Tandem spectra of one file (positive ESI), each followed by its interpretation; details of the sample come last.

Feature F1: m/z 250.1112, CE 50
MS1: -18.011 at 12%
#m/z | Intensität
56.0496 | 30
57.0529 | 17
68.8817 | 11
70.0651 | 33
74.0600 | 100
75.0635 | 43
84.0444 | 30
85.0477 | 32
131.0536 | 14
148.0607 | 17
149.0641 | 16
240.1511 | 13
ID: Ion C9H17N2O6+, likely [M+H]+ of C9H16N2O6; structure open. The selected precursor is its M+1 isotope peak. (p = 0.93). RT = 708 s

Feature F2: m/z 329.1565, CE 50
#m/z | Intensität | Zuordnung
70.0651 | 40 | C4H8N+
84.0449 | 9 | C4H6NO+
105.9951 | 11 | 
109.0794 | 9 | 
125.0706 | 51 | C6H9N2O+
129.0069 | 11 | 
147.8519 | 10 | 
153.0657 | 100 | C7H9N2O2+
195.0764 | 47 | C9H11N2O3+
270.1089 | 20 | C11H16N3O5+
312.1276 | 11 | 
329.1585 | 21 | C12H21N6O5+ precursor
ID: Ion C12H21N6O5+, likely [M+H]+ of C12H20N6O5; structure open. (p = 0.78). RT = 709 s.
Structure candidates for C12H20N6O5 [M+H]+, most likely first: NC(N)=NCCCC1NC(=O)C(CC(=O)NCC(=O)O)NC1=O (in silico) (0.14) | other (0.86)

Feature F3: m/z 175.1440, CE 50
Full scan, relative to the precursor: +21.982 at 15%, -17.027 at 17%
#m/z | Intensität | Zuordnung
46.0651 | 4 | C2H8N+
60.0555 | 27 | 
70.0650 | 100 | C4H8N+
71.0489 | 3 | 
72.0806 | 7 | C4H10N+
84.0806 | 71 | C5H10N+
85.0650 | 3 | 
112.0867 | 3 | 
116.0704 | 20 | C5H10NO2+
130.0862 | 13 | C6H12NO2+
130.0977 | 6 | 
130.1225 | 5 | C7H16NO+
158.0927 | 3 | 
175.1440 | 6 | C8H19N2O2+ precursor
ID: Composition C8H19N2O2+; not identified further. A better scan would help confirm this. (p = 0.98). RT = 714 s

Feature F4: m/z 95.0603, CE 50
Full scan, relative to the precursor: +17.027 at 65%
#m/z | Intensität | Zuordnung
40.2570 | 2 | 
41.0384 | 4 | C3H5+
45.1957 | 2 | 
68.0493 | 21 | C4H6N+
77.2783 | 2 | 
95.0602 | 100 | C5H7N2+ precursor
ID: Ion C5H7N2+, likely [M+H]+ of C5H6N2; structure open. A better scan would help confirm this. (p = 0.80). RT = 712 s.
Structure candidates for C5H6N2 [M+H]+, most likely first: 1-Vinylimidazole, C=Cn1ccnc1 (0.21) | 3-Pyridinamine, Nc1cccnc1 (0.03) | other (0.76)

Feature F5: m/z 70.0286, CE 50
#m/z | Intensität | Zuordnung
41.0385 | 26 | 
43.0178 | 100 | C2H3O+
43.0542 | 31 | 
68.0493 | 32 | 
70.0288 | 59 | C3H4NO+ precursor
ID: Composition C3H4NO+; not identified further. (p = 0.98) The spectrum may be mixed. RT = 708 s

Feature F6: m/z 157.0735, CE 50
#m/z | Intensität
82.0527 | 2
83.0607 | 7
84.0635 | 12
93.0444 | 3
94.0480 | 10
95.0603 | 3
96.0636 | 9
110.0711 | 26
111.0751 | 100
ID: By mass alone: 110.0711 C5H8N3+, 83.0607 C4H7N2+. Often a marker: 110.0711 (histidine immonium); isomers are possible. Formula: undetermined. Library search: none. The spectrum may be mixed. RT = 713 s

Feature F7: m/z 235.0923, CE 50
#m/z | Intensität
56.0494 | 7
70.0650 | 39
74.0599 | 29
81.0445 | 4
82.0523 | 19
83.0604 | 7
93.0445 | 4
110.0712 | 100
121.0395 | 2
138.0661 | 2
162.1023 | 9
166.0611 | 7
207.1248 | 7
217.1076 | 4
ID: Composition C8H15N2O6+; not identified further. A better scan would help confirm this. The spectrum may be mixed. RT = 712 s

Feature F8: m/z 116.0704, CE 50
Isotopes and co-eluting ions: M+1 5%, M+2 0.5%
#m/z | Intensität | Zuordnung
70.0650 | 100 | C4H8N+ pyrrolinium (proline/pyrrolidine immonium)
116.0705 | 21 | C5H10NO2+ precursor
ID: [M+H]+ of C5H9NO2, probably Proline, O=C(O)C1CCCN1. A better scan would help confirm this. (p = 0.73). RT = 714 s.
Structure candidates for C5H9NO2 [M+H]+, most likely first: Proline, O=C(O)C1CCCN1 (0.73) | other (0.27)

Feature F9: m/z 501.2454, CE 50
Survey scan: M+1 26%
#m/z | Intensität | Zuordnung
70.0651 | 100 | C4H8N+
112.0869 | 14 | C5H10N3+
222.8111 | 13 | 
244.7890 | 11 | 
364.3750 | 13 | 
ID: Ion C24H33N6O6+, likely [M+H]+ of C24H32N6O6; structure open. A better scan would help confirm this. (p = 0.92). RT = 711 s.
Structure candidates for C24H32N6O6 [M+H]+, most likely first: Arg-Tyr-Tyr, NC(N)=NCCCC(N)C(=O)NC(Cc1ccc(O)cc1)C(=O)NC(Cc1ccc(O)cc1)C(=O)O (0.44) | other (0.56)

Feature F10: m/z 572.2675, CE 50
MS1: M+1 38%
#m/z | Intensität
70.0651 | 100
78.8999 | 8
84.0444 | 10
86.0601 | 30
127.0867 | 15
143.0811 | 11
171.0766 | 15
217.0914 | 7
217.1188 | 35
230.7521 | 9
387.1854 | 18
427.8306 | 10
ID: By mass alone: 171.0766 C7H11N2O3+, 143.0811 C6H11N2O2+, 127.0867 C6H11N2O+, 86.0601 C4H8NO+, 84.0444 C4H6NO+, 70.0651 C4H8N+. Often a marker: 70.0651 (proline immonium); isomers are possible. Formula: undetermined. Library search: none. RT = 709 s

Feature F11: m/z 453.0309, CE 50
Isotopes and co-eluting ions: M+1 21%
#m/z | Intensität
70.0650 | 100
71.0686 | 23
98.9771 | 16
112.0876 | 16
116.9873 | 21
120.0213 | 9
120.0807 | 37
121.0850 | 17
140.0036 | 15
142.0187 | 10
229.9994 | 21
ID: By mass alone: 120.0807 C8H10N+, 70.0650 C4H8N+. Often a marker: 120.0807 (phenylalanine immonium), 70.0650 (proline immonium); isomers are possible. Formula: undetermined. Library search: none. RT = 708 s

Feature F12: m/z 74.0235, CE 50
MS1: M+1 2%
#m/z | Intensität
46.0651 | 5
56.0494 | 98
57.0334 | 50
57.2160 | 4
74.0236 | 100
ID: Composition C2H4NO2+; not identified further. May be an in-source fragment. RT = 711 s

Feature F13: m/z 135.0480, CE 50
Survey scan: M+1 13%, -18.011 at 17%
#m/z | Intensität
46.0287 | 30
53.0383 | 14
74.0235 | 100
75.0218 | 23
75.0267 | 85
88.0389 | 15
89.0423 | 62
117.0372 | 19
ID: Composition C4H8NO4+; not identified further. The selected precursor is its M+1 isotope peak. RT = 711 s

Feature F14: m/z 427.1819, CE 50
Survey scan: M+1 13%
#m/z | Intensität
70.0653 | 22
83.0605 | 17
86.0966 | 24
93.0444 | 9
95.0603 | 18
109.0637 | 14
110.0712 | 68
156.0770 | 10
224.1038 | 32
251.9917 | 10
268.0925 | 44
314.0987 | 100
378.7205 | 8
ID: Neutral losses: C8H13NO5 to 224.1038. By mass alone: 156.0770 C6H10N3O2+, 110.0712 C5H8N3+, 95.0603 C5H7N2+, 93.0444 C5H5N2+, 86.0966 C5H12N+, 83.0605 C4H7N2+, 70.0653 C4H8N+. Often a marker: 110.0712 (histidine immonium), 86.0966 (leucine or isoleucine immonium), 70.0653 (proline immonium); isomers are possible. Tentative formulas, best first: C18H27N4O8+ 0.46. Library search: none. RT = 708 s

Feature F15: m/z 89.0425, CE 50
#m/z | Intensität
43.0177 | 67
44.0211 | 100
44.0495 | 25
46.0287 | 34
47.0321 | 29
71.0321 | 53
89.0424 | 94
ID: Composition C3H6NO2+; not identified further. The selected precursor is its M+1 isotope peak. RT = 710 s

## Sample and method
Acquired on: Thermo Orbitrap Exploris 240
Run type: pooled QC
Sample metadata: material: Bacterial cells
Dataset: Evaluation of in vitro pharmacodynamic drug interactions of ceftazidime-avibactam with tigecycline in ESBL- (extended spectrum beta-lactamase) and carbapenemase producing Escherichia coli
